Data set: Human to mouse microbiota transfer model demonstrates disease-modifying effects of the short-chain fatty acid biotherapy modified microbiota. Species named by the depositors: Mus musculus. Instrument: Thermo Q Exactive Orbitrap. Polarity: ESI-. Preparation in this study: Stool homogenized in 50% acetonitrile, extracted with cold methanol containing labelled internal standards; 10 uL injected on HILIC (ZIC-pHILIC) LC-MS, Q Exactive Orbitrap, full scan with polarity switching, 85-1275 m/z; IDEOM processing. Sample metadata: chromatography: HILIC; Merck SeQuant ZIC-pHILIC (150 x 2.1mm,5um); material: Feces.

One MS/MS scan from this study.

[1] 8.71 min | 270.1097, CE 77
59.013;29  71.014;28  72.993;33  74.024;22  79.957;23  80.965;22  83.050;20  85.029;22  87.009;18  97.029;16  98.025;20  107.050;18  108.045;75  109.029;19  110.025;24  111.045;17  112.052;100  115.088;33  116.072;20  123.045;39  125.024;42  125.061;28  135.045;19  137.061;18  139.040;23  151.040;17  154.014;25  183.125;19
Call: Ion formula probably C11H16N3O5-. Estimated probability 0.57. The spectrum may be mixed.
Peak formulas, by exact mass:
- 59.013: C2H3O2-
- 71.014: C3H3O2-
- 72.993: C2HO3-
- 74.024: C2H4NO2-
- 83.050: C5H7O-
- 85.029: C4H5O2-
- 87.009: C3H3O3-
- 97.029: C5H5O2-
- 98.025: C4H4NO2-
- 107.050: C7H7O-
- 108.045: C6H6NO-
- 109.029: C6H5O2-
- 110.025: C5H4NO2-
- 111.045: C6H7O2-
- 112.052: C4H6N3O-
- 115.088: C5H11N2O-
- 116.072: C5H10NO2-
- 123.045: C7H7O2-
- 125.024: C6H5O3-
- 125.061: C7H9O2-
- 135.045: C8H7O2-
- 137.061: C8H9O2-
- 139.040: C7H7O3-
- 151.040: C8H7O3-
- 154.014: C6H4NO4-
